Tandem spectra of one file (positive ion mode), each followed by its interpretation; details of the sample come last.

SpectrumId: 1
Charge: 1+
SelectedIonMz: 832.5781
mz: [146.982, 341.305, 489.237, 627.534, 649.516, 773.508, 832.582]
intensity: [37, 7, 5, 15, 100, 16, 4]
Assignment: Tentatively the lipid PC 38:4 (C46H84NO8P, [M+Na]+). RT = 20.5 min.
Peak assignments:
- m/z 146.982 C2H5NaO4P+
- m/z 341.305 C21H41O3+
- m/z 489.237 C25H39NaO6P+
- m/z 773.508 C43H75NaO8P+ (C3H9N lost)
- m/z 832.582 precursor

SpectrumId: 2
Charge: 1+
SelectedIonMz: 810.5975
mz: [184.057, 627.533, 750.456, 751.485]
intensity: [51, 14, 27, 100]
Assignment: Ion formula probably C46H85NO8P+. Some main peaks are unassigned, so the spectrum may be mixed. RT = 20.7 min

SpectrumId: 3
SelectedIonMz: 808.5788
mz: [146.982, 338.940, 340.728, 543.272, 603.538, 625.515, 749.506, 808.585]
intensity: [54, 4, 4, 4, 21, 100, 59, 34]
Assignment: Ion formula probably C44H84NNaO8P+. Likely class: Glycerophospholipids. RT = 20.7 min.
Peak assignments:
- m/z 146.982 C2H5NaO4P+
- m/z 603.538 C42H69NO+•
- m/z 749.506 C41H75NaO8P+ (C3H9N lost)
- m/z 808.585 precursor

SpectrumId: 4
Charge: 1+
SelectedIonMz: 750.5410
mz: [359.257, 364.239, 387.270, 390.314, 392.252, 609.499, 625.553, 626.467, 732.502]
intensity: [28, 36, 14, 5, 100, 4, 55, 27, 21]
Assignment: Ion formula probably C43H77NO7P+. Likely class: Glycerophospholipids. A better scan would help confirm this. RT = 20.8 min.
Peak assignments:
- m/z 359.257 C23H35O3+
- m/z 609.499 C37H70O4P+
- m/z 625.553 C42H73O3+
- m/z 626.467 C36H67O6P+•

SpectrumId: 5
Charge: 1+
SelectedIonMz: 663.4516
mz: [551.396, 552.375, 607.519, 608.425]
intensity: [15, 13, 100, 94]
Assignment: Composition C42H64O4P+; not identified further. A better scan would help confirm this. RT = 21.0 min

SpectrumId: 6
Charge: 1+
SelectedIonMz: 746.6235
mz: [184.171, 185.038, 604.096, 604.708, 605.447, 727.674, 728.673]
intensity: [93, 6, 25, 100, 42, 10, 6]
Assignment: Ion formula probably C42H86N2O6P+. What was isolated is the M+1 isotope of that ion. RT = 21.1 min

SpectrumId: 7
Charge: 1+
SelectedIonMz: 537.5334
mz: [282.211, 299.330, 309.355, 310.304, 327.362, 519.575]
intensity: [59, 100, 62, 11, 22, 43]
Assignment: Composition C34H69N2O2+; not identified further. A better scan would help confirm this. RT = 21.2 min

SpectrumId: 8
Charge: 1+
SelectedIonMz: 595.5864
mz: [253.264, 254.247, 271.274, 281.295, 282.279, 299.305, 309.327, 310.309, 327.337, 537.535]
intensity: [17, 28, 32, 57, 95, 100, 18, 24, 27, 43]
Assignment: Ranked ion formulas (unconfirmed): C36H75N4O2+, score 0.15. RT = 21.2 min

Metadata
Organism: Homo sapiens
Study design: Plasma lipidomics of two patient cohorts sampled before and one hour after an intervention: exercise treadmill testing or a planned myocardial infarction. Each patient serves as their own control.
Run details: material: plasma; method: LC-MS positive mode, Orbitrap Velos, CSH column; extract: modified Folch chloroform/methanol
Title: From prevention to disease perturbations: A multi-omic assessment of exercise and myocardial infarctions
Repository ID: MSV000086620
